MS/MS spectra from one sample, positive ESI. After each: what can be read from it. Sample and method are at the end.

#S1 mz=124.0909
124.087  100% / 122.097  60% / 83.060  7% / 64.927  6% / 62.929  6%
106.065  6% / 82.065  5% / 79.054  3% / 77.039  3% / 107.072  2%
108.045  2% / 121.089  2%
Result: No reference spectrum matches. Formula: undetermined. RT 1338 s.

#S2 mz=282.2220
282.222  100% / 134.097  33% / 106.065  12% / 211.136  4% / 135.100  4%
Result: [M+H]+ of C20H27N; best candidate, uncertain: N-phenyl-4-(2,4,4-trimethylpentan-2-yl)aniline, CC(C)(C)CC(C)(C)c1ccc(Nc2ccccc2)cc1. Likely class: Benzene and substituted derivatives. RT 1134 s.
Annotated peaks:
  m/z 106.065 C7H8N+ (loss of C13H20)
  m/z 134.097 C9H12N+ (loss of C11H16)
  m/z 211.136 C15H17N+•
  m/z 282.222 C20H28N+ (precursor)
Possible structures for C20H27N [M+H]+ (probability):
  N-phenyl-4-(2,4,4-trimethylpentan-2-yl)aniline, CC(C)(C)CC(C)(C)c1ccc(Nc2ccccc2)cc1 0.57
  DBDPA, CC(C)(C)c1ccc(Nc2ccc(C(C)(C)C)cc2)cc1 0.10
  4-(2-methylheptan-2-yl)-N-phenylaniline, CCCCCC(C)(C)c1ccc(Nc2ccccc2)cc1 0.06
  other 0.27

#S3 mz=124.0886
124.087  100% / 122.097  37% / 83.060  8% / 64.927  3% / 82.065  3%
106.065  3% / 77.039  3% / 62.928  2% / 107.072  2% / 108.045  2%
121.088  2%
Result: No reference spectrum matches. Formula: undetermined. RT 1305 s.

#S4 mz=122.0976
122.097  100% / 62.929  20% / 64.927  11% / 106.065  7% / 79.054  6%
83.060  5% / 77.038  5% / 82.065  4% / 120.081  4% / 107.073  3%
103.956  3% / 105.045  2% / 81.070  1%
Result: C8H12N+; most likely C8H11N as [M+H]+. No structure assigned. RT 1372 s.

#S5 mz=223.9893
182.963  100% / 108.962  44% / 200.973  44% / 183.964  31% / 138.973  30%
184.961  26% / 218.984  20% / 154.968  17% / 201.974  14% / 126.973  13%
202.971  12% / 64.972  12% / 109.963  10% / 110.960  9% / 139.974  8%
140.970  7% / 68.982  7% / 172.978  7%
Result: Likely inorganic or metal-containing ion. RT 64 s.

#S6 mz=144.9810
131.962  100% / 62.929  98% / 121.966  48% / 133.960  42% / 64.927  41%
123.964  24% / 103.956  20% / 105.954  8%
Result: Likely inorganic or metal-containing ion. RT 1383 s.

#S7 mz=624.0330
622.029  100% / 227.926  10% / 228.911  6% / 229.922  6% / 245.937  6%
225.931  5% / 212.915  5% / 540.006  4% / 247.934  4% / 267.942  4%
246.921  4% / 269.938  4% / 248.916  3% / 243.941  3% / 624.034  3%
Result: Likely inorganic or metal-containing ion. RT 122 s.

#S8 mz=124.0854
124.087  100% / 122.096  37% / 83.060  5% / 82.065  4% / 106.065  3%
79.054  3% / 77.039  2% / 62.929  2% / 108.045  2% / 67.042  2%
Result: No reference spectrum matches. Formula: undetermined. RT 1260 s.

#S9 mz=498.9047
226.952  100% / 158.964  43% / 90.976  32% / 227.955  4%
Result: Likely inorganic or metal-containing ion. RT 1308 s.

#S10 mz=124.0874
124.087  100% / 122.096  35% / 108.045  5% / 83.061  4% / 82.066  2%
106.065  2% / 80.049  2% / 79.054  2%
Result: Tentative composition C6H10N3+. RT 1209 s.

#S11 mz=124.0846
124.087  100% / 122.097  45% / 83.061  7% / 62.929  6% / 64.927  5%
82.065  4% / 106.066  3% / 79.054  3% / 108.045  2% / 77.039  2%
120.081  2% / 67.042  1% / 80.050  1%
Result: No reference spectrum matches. Formula: undetermined. RT 1348 s.

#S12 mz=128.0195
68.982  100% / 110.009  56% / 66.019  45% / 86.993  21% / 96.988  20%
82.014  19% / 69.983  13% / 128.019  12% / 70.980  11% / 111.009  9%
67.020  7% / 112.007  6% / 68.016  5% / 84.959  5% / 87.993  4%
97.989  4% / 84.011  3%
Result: Reads as magnesium adduct ion (MgC3H6NO3+). RT 65 s.

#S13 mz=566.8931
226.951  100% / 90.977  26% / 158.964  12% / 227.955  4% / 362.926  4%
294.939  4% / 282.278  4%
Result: Likely inorganic or metal-containing ion. RT 1301 s.

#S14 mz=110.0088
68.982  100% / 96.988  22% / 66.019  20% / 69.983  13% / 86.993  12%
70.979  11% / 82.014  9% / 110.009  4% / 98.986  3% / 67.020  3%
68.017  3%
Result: Reads as magnesium adduct ion (MgC3H4NO2+). RT 64 s.

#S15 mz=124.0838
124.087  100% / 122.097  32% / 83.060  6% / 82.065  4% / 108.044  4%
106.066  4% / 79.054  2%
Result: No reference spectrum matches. Formula: undetermined. RT 1161 s.

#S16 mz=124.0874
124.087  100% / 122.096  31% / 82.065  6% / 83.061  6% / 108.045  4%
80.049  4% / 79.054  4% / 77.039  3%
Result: Tentative composition C6H10N3+. RT 1154 s.

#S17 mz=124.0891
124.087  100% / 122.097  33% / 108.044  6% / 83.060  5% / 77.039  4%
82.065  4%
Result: Tentative composition C6H10N3+. RT 1146 s.

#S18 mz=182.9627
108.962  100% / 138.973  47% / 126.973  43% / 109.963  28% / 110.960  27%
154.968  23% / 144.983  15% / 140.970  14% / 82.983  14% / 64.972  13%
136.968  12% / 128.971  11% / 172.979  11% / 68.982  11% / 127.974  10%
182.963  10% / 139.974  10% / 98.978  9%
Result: Likely inorganic or metal-containing ion. RT 64 s.

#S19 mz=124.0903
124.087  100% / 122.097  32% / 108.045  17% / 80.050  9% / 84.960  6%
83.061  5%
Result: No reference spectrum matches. Formula: undetermined. RT 974 s.

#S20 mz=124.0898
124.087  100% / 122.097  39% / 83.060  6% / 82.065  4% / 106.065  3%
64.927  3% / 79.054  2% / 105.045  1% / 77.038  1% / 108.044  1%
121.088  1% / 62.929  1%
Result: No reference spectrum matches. Formula: undetermined. RT 1302 s.

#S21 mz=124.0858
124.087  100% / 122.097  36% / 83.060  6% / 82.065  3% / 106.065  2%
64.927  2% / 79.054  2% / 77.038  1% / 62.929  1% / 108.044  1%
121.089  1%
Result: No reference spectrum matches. Formula: undetermined. RT 1280 s.

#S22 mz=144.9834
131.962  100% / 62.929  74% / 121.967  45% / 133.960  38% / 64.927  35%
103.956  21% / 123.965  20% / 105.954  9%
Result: Likely inorganic or metal-containing ion. RT 1364 s.

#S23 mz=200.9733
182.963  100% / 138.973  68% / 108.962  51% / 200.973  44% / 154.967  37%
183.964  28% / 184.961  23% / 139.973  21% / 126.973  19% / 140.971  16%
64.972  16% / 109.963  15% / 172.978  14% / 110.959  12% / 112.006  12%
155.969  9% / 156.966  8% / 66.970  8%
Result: Likely inorganic or metal-containing ion. RT 65 s.

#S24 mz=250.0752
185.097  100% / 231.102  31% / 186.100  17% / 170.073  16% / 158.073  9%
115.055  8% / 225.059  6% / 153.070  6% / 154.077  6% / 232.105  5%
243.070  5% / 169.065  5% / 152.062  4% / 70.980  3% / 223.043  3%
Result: Reads as calcium adduct ion (CaC11H16NO3+). RT 738 s.

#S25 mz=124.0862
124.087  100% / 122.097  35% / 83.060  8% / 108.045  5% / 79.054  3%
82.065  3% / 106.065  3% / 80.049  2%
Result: Tentative composition C6H10N3+. This scan alone may not settle the call. RT 1216 s.

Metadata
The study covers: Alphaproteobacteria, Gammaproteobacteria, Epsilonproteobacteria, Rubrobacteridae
MS platform: maXis
Extract: acetone extract of biomass
Material: bacterial cells
Method: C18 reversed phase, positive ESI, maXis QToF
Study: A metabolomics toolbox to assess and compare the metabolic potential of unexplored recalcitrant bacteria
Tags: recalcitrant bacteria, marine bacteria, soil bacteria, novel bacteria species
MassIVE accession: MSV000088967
